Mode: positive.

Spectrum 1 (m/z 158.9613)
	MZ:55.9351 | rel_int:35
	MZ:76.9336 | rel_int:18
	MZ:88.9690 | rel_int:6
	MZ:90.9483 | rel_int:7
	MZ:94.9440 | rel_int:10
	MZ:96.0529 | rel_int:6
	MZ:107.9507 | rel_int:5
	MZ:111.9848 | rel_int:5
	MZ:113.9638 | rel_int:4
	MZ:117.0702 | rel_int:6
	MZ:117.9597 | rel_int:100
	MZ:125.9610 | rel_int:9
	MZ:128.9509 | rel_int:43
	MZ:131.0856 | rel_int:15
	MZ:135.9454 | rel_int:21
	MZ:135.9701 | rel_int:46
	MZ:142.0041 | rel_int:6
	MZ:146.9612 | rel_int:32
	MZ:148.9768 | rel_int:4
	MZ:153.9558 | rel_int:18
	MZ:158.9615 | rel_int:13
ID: Likely inorganic or metal-containing ion. RT 8.0 min.

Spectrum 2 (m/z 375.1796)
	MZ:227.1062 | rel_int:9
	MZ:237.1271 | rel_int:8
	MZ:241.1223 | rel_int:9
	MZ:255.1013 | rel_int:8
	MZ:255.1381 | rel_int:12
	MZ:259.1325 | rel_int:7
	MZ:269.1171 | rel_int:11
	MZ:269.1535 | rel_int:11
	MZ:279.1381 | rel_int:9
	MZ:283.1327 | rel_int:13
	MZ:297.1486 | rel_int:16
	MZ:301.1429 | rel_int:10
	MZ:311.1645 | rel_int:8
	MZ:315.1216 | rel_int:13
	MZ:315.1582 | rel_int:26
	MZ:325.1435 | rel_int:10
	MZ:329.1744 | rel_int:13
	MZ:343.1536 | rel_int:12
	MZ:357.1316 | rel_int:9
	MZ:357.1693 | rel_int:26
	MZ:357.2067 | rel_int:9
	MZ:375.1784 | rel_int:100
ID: Neutral losses: H2O to 357.1693, CH4O to 343.1536, CH2O2 to 329.1744, CH2O2 + H2O to 311.1645. No confident formula. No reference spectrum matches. RT 8.0 min.

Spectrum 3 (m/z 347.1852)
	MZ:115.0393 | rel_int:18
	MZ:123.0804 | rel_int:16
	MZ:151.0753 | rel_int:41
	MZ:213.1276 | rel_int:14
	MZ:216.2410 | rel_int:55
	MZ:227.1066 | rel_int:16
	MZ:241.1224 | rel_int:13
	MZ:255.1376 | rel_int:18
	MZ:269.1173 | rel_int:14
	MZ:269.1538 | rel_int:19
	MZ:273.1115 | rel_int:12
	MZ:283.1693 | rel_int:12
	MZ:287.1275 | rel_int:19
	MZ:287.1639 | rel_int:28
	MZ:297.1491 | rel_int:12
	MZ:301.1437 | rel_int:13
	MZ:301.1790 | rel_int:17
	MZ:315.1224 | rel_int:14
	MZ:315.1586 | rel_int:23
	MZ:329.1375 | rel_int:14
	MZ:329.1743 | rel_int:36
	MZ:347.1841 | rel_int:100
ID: Neutral losses: C2H6O to 301.1437, C2H4O2 to 287.1639, CH2O2 + H2O to 283.1693. Main product ions: 287.1639 C18H23O3+, 269.1538 C18H21O2+, 151.0753 C9H11O2+. Composition C20H27O5+; not identified further. RT 8.2 min.

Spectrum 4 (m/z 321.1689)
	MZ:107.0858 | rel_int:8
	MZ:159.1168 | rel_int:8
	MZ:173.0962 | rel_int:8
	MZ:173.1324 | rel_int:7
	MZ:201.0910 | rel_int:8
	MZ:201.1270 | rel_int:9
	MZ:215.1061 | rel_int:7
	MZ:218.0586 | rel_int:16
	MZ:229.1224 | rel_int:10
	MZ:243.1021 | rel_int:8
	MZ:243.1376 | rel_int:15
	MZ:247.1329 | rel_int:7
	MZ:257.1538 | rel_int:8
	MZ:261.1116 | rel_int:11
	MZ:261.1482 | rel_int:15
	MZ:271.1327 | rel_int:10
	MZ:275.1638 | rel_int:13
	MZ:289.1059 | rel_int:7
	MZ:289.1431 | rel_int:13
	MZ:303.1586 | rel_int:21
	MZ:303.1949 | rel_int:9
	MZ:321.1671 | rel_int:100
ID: Neutral losses: H2O to 303.1586, CH4O to 289.1431, CH2O2 to 275.1638, C2H4O2 to 261.1482. Small ions: 173.1324 C13H17+, 159.1168 C12H15+, 107.0858 C8H11+. No confident formula. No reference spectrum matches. RT 8.0 min.

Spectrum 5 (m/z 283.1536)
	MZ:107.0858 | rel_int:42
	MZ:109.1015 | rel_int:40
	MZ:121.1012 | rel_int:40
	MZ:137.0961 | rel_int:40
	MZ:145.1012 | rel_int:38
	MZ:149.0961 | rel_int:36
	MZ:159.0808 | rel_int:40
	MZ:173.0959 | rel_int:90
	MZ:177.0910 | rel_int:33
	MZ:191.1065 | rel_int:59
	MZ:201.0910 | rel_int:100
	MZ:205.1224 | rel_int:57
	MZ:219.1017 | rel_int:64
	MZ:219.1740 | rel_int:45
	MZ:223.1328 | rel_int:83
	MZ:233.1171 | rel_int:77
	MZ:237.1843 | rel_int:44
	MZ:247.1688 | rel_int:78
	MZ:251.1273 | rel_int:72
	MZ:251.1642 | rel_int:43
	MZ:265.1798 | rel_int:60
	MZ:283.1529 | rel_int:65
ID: Neutral losses: CH4O to 251.1273, C2H4O2 to 223.1328, C6H10O4 to 137.0961, C6H10O5 to 121.1012. C15H23O5+; most likely C15H22O5 as [M+H]+. No structure assigned. A better scan would help confirm this. RT 8.2 min.

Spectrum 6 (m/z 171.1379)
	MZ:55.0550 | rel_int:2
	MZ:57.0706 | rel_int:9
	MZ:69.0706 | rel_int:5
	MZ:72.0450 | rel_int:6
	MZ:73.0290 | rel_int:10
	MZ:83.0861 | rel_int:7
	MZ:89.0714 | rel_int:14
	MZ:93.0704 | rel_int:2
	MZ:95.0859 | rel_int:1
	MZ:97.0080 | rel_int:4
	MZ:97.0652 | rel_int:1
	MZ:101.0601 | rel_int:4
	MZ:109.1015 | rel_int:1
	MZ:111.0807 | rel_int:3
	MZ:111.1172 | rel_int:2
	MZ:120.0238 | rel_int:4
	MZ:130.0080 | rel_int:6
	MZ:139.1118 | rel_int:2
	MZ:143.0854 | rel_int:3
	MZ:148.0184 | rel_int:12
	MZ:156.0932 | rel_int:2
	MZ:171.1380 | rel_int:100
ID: Neutral losses: CH4O to 139.1118, C2H4O2 to 111.1172. Main product ions: 83.0861 C6H11+, 73.0290 C3H5O2+, 69.0706 C5H9+, 57.0706 C4H9+. C10H19O2+; most likely C10H18O2 as [M+H]+. No structure assigned. RT 8.2 min.

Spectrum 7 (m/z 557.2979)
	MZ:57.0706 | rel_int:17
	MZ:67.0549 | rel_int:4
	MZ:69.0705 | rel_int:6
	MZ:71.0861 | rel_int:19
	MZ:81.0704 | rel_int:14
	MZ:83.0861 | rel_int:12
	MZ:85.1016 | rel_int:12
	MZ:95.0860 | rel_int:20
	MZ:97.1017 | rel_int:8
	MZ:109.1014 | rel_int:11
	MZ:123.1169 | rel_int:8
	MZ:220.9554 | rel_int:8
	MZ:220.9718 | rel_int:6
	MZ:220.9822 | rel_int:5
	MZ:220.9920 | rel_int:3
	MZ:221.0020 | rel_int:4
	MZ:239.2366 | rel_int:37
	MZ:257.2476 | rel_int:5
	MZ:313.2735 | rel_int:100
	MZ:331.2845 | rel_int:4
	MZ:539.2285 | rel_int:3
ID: Assigned ions: 313.2735 C19H37O3+, 239.2366 C16H31O+, 95.0860 C7H11+, 81.0704 C6H9+, 71.0861 C5H11+, 57.0706 C4H9+. Probably SQMG 16:0, C25H48O11S, as [M+H]+. RT 8.0 min.

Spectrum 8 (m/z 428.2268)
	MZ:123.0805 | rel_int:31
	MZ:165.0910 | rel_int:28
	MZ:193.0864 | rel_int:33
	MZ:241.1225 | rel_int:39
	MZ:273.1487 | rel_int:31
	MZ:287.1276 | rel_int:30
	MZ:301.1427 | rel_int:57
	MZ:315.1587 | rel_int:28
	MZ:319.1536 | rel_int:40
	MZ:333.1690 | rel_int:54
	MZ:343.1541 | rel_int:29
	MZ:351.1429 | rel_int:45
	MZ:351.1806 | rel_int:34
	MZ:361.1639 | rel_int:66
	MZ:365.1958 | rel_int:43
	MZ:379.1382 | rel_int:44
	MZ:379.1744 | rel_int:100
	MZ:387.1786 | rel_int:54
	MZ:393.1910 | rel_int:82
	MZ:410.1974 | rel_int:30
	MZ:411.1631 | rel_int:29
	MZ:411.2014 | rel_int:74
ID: Neutral losses: NH3 to 411.2014, H2O + NH3 to 393.1910. Composition C21H34NO8+; not identified further. A better scan would help confirm this. RT 8.1 min.

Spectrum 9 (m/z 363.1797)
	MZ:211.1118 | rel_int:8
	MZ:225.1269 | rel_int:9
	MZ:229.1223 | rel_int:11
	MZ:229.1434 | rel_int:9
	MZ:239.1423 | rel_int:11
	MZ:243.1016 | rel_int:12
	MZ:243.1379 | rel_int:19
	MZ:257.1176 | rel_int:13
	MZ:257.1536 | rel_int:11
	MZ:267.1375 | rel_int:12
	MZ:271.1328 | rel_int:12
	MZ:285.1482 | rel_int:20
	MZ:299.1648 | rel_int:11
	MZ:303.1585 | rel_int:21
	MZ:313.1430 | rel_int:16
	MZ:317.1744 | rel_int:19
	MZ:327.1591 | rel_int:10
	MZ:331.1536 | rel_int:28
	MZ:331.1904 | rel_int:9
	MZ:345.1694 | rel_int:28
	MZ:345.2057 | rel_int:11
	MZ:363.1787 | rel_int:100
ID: Neutral losses: H2O to 345.1694, CH4O to 331.1536, CH2O2 to 317.1744, C2H4O2 to 303.1585. No confident formula. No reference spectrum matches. RT 8.3 min.

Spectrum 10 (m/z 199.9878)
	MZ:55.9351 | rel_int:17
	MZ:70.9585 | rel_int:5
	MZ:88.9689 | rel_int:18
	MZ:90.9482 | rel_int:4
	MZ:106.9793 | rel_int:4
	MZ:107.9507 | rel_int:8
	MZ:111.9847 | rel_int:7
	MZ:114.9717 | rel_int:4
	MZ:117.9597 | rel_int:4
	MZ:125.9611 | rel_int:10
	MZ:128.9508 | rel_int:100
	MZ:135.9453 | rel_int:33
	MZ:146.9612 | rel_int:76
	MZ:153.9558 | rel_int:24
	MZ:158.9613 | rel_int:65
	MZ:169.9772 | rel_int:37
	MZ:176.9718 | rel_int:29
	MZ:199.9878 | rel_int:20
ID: Likely inorganic or metal-containing ion. RT 8.0 min.

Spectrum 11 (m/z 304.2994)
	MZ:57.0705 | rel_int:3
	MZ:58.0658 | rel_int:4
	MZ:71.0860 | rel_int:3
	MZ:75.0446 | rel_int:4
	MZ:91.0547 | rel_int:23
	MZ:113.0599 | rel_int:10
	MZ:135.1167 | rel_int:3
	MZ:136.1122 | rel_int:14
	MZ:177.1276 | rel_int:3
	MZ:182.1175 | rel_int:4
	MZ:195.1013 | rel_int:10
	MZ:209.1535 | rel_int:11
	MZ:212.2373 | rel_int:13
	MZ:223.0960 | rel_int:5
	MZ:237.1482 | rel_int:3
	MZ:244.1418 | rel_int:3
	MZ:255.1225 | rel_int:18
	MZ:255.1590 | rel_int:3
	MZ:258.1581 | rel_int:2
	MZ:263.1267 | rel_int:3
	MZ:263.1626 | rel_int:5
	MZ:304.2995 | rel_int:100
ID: Main product ions: 212.2373 C14H30N+, 136.1122 C9H14N+, 91.0547 C7H7+, 58.0658 C3H8N+. Composition C21H38N+; not identified further. RT 8.3 min.

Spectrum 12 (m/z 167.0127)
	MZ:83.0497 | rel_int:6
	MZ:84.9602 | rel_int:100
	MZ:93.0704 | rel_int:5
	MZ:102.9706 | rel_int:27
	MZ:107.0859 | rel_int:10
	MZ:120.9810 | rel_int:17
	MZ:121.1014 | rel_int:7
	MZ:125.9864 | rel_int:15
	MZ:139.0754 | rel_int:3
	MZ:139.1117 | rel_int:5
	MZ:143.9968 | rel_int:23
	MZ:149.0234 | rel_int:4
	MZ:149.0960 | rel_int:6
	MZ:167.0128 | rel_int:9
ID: Likely inorganic or metal-containing ion. RT 8.0 min.

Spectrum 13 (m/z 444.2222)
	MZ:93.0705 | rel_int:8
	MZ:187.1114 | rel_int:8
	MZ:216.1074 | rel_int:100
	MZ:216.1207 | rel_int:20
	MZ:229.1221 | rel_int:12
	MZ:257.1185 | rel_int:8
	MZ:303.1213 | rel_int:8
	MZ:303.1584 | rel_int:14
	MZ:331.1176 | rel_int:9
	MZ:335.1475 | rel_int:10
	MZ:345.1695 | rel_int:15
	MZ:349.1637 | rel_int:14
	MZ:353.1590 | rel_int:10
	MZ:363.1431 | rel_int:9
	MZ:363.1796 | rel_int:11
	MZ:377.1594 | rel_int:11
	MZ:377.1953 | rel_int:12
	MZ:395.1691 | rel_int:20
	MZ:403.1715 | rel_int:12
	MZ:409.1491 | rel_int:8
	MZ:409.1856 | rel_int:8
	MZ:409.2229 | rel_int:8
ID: Neutral losses: C3H9NO2 to 353.1590. Composition C21H34NO9+; not identified further. A better scan would help confirm this. RT 8.0 min.

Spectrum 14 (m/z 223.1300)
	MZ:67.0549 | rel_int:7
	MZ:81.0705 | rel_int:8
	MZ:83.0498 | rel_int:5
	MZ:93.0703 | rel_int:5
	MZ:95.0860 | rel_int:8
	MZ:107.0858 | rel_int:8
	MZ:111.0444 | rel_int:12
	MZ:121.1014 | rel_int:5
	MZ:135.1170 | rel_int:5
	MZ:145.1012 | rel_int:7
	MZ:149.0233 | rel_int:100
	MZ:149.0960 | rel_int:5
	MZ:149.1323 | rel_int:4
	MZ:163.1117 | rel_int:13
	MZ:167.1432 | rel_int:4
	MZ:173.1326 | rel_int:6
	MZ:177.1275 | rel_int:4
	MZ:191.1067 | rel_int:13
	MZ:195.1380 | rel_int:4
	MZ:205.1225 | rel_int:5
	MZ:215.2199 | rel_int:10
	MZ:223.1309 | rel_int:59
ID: Best ion formula, uncertain: C11H20NaO3+. A better scan would help confirm this. Much of the strong signal is not assigned to this ion. RT 8.0 min.

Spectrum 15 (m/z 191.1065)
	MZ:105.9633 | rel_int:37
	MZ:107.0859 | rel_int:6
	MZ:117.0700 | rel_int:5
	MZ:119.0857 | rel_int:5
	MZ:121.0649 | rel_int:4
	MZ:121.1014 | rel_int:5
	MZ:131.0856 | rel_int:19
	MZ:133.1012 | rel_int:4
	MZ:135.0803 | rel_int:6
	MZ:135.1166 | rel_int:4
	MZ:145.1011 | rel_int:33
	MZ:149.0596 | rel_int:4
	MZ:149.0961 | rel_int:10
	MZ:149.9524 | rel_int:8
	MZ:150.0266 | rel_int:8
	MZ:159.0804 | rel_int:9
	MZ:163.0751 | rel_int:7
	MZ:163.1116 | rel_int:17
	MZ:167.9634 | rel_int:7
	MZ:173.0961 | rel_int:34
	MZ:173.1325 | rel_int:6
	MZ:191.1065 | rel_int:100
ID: Neutral losses: H2O to 173.0961, CO to 163.1116, CH2O2 to 145.1011, C2H4O2 to 131.0856. Fragments: 173.0961 C12H13O+, 163.1116 C11H15O+, 145.1011 C11H13+, 131.0856 C10H11+. Composition C12H15O2+; not identified further. RT 8.2 min.

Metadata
Source given for the study: environmental samples
Study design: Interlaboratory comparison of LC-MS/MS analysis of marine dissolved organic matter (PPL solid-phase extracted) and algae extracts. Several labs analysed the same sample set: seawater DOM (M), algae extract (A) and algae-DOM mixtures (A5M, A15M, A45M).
This injection: material: marine dissolved organic matter, PPL extract; method: laboratory 8; extract: PPL solid-phase extraction
Dataset: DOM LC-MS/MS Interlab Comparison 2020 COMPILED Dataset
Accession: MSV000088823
